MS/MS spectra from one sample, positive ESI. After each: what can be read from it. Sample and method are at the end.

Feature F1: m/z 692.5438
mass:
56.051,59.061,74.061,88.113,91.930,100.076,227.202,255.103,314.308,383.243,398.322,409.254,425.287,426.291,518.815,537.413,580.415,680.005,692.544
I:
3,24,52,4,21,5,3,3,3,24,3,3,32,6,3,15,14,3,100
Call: By mass alone: 88.113 C5H14N+, 74.061 C3H8NO+, 59.061 C2H7N2+. Eluted at 286 s.

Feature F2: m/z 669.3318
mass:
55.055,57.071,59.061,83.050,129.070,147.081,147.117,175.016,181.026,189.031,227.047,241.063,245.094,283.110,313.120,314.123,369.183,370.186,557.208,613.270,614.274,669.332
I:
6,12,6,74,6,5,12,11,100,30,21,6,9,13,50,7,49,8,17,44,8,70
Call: Ion C34H55O9P2+, likely [M+H]+ of C34H54O9P2; structure open. Estimated probability 0.85. Eluted at 287 s.
Candidates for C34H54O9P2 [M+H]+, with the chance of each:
- COP(=O)(OCC1(CO)COP(=O)(Oc2ccc(C(C)(C)C)cc2C(C)(C)C)OC1)Oc1ccc(C(C)(C)C)cc1C(C)(C)C (in silico): 0.19
- something else: 0.81

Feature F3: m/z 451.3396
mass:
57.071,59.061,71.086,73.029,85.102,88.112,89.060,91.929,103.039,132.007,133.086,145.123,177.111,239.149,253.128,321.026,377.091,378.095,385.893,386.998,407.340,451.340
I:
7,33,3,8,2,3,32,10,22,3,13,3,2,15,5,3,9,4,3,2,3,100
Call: Formula candidates: C22H47N2O7+ 0.09. By mass alone: 103.039 C4H7O3+, 89.060 C4H9O2+, 59.061 C2H7N2+. Often a marker: 89.060 (polyethylene glycol unit); isomers are possible. Eluted at 287 s.

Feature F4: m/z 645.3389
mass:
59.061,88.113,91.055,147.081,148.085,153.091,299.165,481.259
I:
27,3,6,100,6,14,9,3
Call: By mass alone: 91.055 C7H7+, 59.061 C2H7N2+. Eluted at 287 s.

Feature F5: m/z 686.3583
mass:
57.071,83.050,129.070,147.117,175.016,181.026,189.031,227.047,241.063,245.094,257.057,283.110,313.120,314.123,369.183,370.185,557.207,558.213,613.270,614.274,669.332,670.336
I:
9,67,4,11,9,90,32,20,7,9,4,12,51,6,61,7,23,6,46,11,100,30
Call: Ion C34H58NO9P2+, likely [M+NH4]+ of C34H54O9P2; structure open. Estimated probability 0.79. Eluted at 287 s.

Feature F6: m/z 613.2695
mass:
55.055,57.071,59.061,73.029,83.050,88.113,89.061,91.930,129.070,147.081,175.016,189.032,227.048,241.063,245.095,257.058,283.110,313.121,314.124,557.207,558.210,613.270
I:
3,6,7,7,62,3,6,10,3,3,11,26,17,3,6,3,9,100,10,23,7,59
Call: Losses from the precursor: C4H8 to 557.207. By mass alone: 89.061 C4H9O2+, 73.029 C3H5O2+, 59.061 C2H7N2+. Eluted at 289 s.

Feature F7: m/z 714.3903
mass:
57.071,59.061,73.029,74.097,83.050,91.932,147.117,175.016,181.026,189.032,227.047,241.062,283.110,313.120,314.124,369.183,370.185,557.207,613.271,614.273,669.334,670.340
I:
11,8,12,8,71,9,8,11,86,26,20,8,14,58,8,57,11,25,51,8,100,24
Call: Losses from the precursor: C2H7N to 669.334. By mass alone: 74.097 C4H12N+, 73.029 C3H5O2+, 57.071 C4H9+. Eluted at 289 s.

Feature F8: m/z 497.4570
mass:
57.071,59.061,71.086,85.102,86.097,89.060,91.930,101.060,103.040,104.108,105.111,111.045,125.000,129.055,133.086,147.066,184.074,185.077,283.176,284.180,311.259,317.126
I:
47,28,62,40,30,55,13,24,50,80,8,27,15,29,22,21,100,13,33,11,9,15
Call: By mass alone: 104.108 C5H14NO+, 89.060 C4H9O2+, 71.086 C5H11+. Often a marker: 104.108 (choline), 89.060 (polyethylene glycol unit); isomers are possible. Eluted at 289 s.

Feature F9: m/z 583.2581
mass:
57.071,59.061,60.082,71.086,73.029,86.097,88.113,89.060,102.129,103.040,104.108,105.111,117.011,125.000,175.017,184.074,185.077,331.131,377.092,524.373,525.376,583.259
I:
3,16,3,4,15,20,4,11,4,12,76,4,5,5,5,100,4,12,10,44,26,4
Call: By mass alone: 104.108 C5H14NO+, 86.097 C5H12N+, 59.061 C2H7N2+. Often a marker: 104.108 (choline); isomers are possible. Eluted at 289 s.

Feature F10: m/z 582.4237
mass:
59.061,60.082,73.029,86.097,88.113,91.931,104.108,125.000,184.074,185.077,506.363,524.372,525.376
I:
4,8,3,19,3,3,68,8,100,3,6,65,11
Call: By mass alone: 104.108 C5H14NO+, 86.097 C5H12N+, 60.082 C3H10N+. Often a marker: 104.108 (choline); isomers are possible. Eluted at 290 s.

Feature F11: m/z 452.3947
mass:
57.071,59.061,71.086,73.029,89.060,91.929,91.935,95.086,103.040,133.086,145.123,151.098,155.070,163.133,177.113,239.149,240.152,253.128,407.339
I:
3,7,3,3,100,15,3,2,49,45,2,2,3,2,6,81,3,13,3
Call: [M+NH4]+ of C24H50O6; probably CCCCCCCCCCCCCCOCCOCCOCCOCCOCCO or a near isomer. Likely class: Organooxygen compounds. Estimated probability 0.73. Eluted at 291 s.
Candidates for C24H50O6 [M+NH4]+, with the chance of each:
- CCCCCCCCCCCCCCOCCOCCOCCOCCOCCO: 0.73
- something else: 0.27

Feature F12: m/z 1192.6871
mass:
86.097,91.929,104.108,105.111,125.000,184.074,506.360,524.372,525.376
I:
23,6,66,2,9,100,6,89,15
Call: By mass alone: 104.108 C5H14NO+, 86.097 C5H12N+. Often a marker: 104.108 (choline); isomers are possible. Eluted at 292 s.

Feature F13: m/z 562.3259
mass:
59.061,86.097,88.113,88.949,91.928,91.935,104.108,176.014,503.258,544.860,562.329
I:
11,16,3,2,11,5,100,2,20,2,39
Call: A weak lead: LPC 18:0, C26H54NO7P, [M+K]+. Estimated probability 0.55. Eluted at 293 s.

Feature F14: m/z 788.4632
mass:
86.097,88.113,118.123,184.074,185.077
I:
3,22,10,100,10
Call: By mass alone: 118.123 C6H16NO+, 88.113 C5H14N+. Eluted at 293 s.

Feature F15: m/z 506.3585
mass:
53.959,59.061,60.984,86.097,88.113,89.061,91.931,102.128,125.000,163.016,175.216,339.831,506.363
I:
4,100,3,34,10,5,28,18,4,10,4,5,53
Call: Best ion formula, uncertain: C26H53NO6P+. Much of the strong signal is not assigned to this ion. Eluted at 294 s.

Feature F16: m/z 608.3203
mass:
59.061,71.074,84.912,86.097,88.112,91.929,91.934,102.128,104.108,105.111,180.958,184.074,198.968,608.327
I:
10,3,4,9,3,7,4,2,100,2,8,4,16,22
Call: Best ion formula, uncertain: C28H51NO11P+. Estimated probability 0.57. Eluted at 294 s.
Candidates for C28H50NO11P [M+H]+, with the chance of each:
- 2-(prostaglandin G2)-glycero-3-phosphocholine, CCCCCC(C=CC1C2CC(OO2)C1CC=CCCCC(=O)OC(CO)COP(=O)([O-])OCC[N+](C)(C)C)OO: 0.27
- something else: 0.73

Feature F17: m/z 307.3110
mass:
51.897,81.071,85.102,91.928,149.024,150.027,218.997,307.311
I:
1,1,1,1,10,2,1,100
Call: By mass alone: 85.102 C6H13+, 81.071 C6H9+. Eluted at 295 s.

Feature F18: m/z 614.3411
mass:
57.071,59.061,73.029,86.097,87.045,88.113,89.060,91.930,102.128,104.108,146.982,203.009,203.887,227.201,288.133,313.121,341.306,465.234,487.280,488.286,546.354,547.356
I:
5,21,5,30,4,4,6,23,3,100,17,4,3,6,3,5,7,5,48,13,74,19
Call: By mass alone: 104.108 C5H14NO+, 86.097 C5H12N+, 59.061 C2H7N2+. Often a marker: 104.108 (choline), 86.097 (leucine or isoleucine immonium); isomers are possible. Eluted at 296 s.

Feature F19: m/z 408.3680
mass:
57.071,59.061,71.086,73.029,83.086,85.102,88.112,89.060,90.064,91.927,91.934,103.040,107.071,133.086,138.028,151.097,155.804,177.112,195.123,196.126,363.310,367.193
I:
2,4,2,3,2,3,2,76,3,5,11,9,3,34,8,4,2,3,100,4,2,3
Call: Tentatively 2-[2-[2-(2-tetradecoxyethoxy)ethoxy]ethoxy]ethanol, CCCCCCCCCCCCCCOCCOCCOCCOCCO or a related isomer (C22H46O5, [M+NH4]+). Estimated probability 0.61. Eluted at 298 s.
Candidates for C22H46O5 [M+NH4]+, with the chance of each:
- 2-[2-[2-(2-tetradecoxyethoxy)ethoxy]ethoxy]ethanol, CCCCCCCCCCCCCCOCCOCCOCCOCCO: 0.61
- something else: 0.39

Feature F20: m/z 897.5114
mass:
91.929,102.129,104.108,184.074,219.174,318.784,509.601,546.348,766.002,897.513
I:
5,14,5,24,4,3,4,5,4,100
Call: By mass alone: 104.108 C5H14NO+, 102.129 C6H16N+. Often a marker: 104.108 (choline); isomers are possible. Eluted at 298 s.

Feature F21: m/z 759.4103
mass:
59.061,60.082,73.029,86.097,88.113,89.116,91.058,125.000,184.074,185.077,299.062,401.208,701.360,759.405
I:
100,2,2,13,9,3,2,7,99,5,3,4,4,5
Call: By mass alone: 88.113 C5H14N+, 86.097 C5H12N+, 59.061 C2H7N2+. Eluted at 299 s.

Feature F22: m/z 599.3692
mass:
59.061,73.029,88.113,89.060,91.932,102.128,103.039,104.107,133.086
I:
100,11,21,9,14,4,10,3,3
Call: By mass alone: 88.113 C5H14N+, 73.029 C3H5O2+, 59.061 C2H7N2+. Eluted at 299 s.

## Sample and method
Organism or sample type: Homo sapiens
Acquired on: Q-Exactive
Study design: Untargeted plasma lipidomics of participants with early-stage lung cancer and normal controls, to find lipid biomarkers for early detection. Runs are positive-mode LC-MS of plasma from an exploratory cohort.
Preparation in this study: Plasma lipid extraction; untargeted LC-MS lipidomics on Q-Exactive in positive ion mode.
This injection: clinical group: early-stage lung cancer; material: plasma; method: positive mode LC-MS, Q-Exactive
Data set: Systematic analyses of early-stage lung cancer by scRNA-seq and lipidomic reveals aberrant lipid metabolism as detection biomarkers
